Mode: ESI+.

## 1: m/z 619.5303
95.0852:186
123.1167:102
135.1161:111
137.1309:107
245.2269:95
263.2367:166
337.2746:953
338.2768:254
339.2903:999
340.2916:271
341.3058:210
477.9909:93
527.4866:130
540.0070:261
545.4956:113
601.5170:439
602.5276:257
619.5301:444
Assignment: Neutral losses: H2O to 601.5170. Fragments with one fitting formula: 137.1309 C10H17+, 135.1161 C10H15+, 123.1167 C9H15+, 95.0852 C7H11+. It comes off at 11.3 min.

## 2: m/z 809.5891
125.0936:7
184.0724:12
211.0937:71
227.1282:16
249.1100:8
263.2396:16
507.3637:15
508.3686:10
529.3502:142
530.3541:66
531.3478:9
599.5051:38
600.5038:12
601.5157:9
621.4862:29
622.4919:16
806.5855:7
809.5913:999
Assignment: Ion formula probably C44H84NNaO8P+. The selected precursor is its M+1 isotope peak. Confidence 0.51. It comes off at 11.9 min.

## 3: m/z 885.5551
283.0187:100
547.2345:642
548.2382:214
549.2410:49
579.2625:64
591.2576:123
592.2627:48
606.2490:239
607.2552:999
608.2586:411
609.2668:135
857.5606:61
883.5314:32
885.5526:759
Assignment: Likely formula C55H72N4O6 ([M+H]+, ion C55H73N4O6+). Likely class: Tetrapyrroles and derivatives. Confidence 0.89. It comes off at 12.9 min.
Chance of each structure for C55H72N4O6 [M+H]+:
- C=CC1=C(C)C2=NC1=CC1=NC(=C(CC)C1=CO)C=c1[nH]c3c(c1C)C(=O)C(C(=O)OC)C=3C1=NC(=C2)C(C)C1CCC(=O)OCC=C(C)CCCC(C)CCCC(C)CCCC(C)C 30%
- C=CC1=C(C)C2=NC1=CC1=NC(=CC3=NC4=C(C5=NC(=C2)C(C)C5CCC(=O)OCC=C(C)CCCC(C)CCCC(C)CCCC(C)C)C(O)(C(=O)OC)C(=O)C4=C3C)C(CC)=C1C 7%
- C=CC1=C2C=C3N=C(C=c4[nH]c5c(c4C)C(=O)C(C(=O)OC)C=5C4=NC(=CC(=N2)C1=CO)C(C)C4CCC(=O)OCC=C(C)CCCC(C)CCCC(C)CCCC(C)C)C(CC)=C3C 4%
- none of these 59%
Peak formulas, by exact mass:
- 547.2345 = C33H31N4O4+
- 591.2576 = C35H35N4O5+
- 607.2552 = C35H35N4O6+
- 609.2668 = C35H37N4O6+
- 885.5526 = precursor

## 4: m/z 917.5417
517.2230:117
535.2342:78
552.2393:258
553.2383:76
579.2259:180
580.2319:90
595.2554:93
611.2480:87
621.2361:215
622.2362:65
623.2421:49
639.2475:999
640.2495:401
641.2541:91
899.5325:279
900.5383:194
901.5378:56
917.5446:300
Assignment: Ion formula probably C55H73N4O8+. Confidence 0.59. It comes off at 12.5 min.
Peak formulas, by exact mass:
- 517.2230 = C32H29N4O3+
- 535.2342 = C32H31N4O4+
- 552.2393 = C37H32N2O3+•
- 595.2554 = C34H35N4O6+
- 611.2480 = C34H35N4O7+
- 621.2361 = C37H35NO8+•
- 899.5325 = C55H71N4O7+ loss of H2O
- 900.5383 = C55H72N4O7+•
- 917.5446 = precursor

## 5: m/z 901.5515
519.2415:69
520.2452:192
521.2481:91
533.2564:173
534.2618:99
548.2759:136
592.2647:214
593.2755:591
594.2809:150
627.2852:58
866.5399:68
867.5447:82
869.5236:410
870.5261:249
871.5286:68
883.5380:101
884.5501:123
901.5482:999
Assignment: Neutral losses: H2O to 883.5380, CH4O to 869.5236. It comes off at 11.2 min.

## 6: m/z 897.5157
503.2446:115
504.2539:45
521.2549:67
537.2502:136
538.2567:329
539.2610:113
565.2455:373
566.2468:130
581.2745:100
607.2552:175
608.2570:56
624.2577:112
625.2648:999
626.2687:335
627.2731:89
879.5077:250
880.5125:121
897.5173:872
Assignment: Likely formula C55H68N4O7 ([M+H]+, ion C55H69N4O7+). Likely class: Tetrapyrroles and derivatives. Confidence 0.74. It comes off at 11.9 min.
Peak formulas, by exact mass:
- 538.2567 = C34H36NO5+
- 565.2455 = C38H33N2O3+
- 897.5173 = precursor

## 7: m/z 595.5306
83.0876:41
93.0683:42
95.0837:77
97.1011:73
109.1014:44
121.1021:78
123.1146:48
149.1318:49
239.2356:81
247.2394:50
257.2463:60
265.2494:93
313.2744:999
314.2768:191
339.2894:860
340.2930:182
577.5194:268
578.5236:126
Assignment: Composition C37H71O5+; not identified further. It comes off at 11.2 min.

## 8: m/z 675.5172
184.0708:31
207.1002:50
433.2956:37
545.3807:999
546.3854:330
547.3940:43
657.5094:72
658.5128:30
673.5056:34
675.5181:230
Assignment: Ion formula probably C39H72NaO7+. Confidence 0.51. It comes off at 11.0 min.
Peak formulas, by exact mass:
- 207.1002 = C12H15O3+
- 545.3807 = C31H54NaO6+
- 547.3940 = C31H56NaO6+
- 675.5181 = precursor

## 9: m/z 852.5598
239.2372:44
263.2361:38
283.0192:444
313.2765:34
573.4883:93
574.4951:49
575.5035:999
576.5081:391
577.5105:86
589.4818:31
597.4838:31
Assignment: Ion formula probably C43H83NO13P+. Confidence 0.54. It comes off at 13.2 min.
Peak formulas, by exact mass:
- 239.2372 = C16H31O+
- 283.0192 = C8H12O9P+

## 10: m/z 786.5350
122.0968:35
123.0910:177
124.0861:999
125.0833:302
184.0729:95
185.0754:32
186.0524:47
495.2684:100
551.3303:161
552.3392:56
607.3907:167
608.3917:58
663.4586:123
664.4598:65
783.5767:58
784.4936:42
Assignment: Fragments with one fitting formula: 124.0861 C6H10N3+, 123.0910 C7H11N2+. It comes off at 11.8 min.

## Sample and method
Source given for the study: food metagenome
Instrument: maXis
Preparation in this study: Standard ethanol extraction of food; C18 reversed-phase UHPLC, Bruker maXis Impact, positive polarity LC-MS/MS.
Study design: Untargeted LC-MS/MS metabolomics of a plate of diverse complex food samples from the Global FoodOmics project. Each run is a different food item extracted with ethanol; no treatment comparison is designed.
Method: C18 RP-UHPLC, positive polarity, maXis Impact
Extract: ethanol
Material: food
Study: GFOP - Food - Plate9 complex
Tags: Global FoodOmics, GFOP, food, complex, metabolome, microbiome
Accession: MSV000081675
